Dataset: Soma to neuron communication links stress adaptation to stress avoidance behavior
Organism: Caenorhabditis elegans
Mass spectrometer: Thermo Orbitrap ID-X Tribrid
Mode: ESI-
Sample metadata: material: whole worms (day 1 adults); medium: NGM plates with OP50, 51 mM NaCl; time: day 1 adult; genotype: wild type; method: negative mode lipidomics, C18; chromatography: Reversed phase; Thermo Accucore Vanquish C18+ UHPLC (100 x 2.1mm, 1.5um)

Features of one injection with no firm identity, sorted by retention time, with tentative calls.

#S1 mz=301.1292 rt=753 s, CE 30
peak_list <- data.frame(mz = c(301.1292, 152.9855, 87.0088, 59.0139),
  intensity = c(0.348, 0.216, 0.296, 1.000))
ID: Composition C14H21O7-; not identified further. This scan alone may not settle the call. Estimated probability 0.93. The spectrum may be mixed.
Peak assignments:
59.0139 C2H3O2-
87.0088 C3H3O3-
301.1292 precursor

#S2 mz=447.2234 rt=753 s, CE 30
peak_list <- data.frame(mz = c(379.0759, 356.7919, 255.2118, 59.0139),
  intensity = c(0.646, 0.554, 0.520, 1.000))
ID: Composition C21H35O10-; not identified further. This scan alone may not settle the call. Estimated probability 0.93.
Peak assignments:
59.0139 C2H3O2-
255.2118 C19H27- (loss of C2H8O10)

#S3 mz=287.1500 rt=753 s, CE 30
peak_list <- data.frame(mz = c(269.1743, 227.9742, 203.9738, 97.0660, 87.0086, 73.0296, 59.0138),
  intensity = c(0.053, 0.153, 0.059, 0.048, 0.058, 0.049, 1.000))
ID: Ion formula probably C14H23O6-. Estimated probability 0.62. The spectrum may be mixed.
Peak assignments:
59.0138 C2H3O2-
73.0296 C3H5O2-
87.0086 C3H3O3-
97.0660 C6H9O- (loss of C8H14O5)

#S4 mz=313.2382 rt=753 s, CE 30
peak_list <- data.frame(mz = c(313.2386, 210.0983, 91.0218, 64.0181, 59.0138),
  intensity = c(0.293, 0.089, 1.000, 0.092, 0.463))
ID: Ion formula probably C18H33O4-. Some main peaks are unassigned, so the spectrum may be mixed. The spectrum may be mixed.

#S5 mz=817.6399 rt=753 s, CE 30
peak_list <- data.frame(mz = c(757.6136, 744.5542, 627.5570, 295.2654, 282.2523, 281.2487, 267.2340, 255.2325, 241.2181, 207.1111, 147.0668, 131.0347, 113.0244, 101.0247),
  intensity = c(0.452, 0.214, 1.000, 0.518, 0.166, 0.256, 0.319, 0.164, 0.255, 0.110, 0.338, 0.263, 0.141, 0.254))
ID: Not annotated.

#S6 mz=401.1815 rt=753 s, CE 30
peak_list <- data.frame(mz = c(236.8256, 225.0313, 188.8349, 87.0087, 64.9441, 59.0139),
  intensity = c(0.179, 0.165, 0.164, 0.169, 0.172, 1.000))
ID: Composition C19H29O9-; not identified further. This scan alone may not settle the call. Estimated probability 0.95. The spectrum may be mixed.
Peak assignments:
59.0139 C2H3O2-
87.0087 C3H3O3-

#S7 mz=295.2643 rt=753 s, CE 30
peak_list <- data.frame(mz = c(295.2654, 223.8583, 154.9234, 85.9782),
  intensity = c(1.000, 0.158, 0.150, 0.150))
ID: Composition C19H35O2-; not identified further. Possibly formed in the source. The spectrum may be mixed.

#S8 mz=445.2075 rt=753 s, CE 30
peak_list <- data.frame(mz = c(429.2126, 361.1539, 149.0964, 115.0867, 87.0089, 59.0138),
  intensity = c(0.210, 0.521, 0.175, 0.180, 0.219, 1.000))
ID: Composition C21H33O10-; not identified further. This scan alone may not settle the call. Estimated probability 0.95. The spectrum may be mixed.
Peak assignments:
59.0138 C2H3O2-
87.0089 C3H3O3-
149.0964 C10H13O-

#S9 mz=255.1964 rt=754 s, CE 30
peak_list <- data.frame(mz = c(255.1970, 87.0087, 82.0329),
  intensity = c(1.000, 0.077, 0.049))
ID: Ion formula probably C15H27O3-. This scan alone may not settle the call. Estimated probability 0.71. The spectrum may be mixed.
Peak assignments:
87.0087 C3H3O3- (loss of C12H24)
255.1970 precursor

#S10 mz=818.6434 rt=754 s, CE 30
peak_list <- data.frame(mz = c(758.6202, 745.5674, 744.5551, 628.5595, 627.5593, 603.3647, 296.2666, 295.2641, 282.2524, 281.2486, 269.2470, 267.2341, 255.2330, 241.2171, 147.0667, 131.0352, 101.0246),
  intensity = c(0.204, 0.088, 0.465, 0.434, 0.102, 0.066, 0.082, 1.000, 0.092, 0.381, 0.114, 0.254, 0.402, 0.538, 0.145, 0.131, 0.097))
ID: Not annotated.

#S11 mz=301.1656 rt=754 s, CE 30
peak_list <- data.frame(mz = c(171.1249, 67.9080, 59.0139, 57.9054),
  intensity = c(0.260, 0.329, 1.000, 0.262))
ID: Ion formula probably C15H25O6-. Estimated probability 0.77. The spectrum may be mixed.
Peak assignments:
59.0139 C2H3O2-

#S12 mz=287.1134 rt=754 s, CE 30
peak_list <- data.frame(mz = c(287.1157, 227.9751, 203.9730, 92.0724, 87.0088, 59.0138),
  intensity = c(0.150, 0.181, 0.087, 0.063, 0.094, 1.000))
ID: Ion formula probably C13H19O7-. Estimated probability 0.56. The spectrum may be mixed.
Peak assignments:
59.0138 C2H3O2-
87.0088 C3H3O3-
287.1157 precursor

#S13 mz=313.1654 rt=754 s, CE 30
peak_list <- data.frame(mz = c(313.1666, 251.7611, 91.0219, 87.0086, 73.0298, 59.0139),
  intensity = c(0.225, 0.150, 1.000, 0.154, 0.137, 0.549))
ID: Ion formula probably C16H25O6-. This scan alone may not settle the call. The spectrum may be mixed.

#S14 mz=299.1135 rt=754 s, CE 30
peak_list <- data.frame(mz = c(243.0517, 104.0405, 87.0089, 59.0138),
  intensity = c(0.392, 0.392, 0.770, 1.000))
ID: Ion formula probably C14H19O7-. Estimated probability 0.72. The spectrum may be mixed.
Peak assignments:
59.0138 C2H3O2-
87.0089 C3H3O3-
243.0517 C10H11O7- (loss of C4H8)

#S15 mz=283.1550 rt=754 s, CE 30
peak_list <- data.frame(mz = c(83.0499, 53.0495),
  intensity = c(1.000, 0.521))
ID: Composition C15H23O5-; not identified further. This scan alone may not settle the call. Estimated probability 0.93. The spectrum may be mixed.
Peak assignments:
83.0499 C5H7O-

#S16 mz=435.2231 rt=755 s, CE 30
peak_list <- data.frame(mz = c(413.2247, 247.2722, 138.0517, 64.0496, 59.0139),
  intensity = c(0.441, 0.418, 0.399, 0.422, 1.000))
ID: Composition C20H35O10-; not identified further. This scan alone may not settle the call. Some main peaks are unassigned, so the spectrum may be mixed. The spectrum may be mixed.

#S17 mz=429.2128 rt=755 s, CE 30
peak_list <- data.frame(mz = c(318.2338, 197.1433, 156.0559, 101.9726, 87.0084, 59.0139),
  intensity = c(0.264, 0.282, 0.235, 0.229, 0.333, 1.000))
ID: Ion formula probably C21H33O9-. This scan alone may not settle the call. Estimated probability 0.71. The spectrum may be mixed.
Peak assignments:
59.0139 C2H3O2-
87.0084 C3H3O3-

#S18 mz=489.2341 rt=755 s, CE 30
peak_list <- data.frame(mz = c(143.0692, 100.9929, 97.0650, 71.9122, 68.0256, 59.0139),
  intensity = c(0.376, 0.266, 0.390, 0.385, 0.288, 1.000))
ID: Ion formula probably C23H37O11-. This scan alone may not settle the call. Estimated probability 0.73. The spectrum may be mixed.
Peak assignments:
59.0139 C2H3O2-
97.0650 C6H9O-

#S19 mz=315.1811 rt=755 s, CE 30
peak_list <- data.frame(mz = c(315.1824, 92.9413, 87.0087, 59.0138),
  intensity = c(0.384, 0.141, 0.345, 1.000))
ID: Ion formula probably C16H27O6-. Estimated probability 0.88. The spectrum may be mixed.
Peak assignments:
59.0138 C2H3O2-
87.0087 C3H3O3-
315.1824 precursor
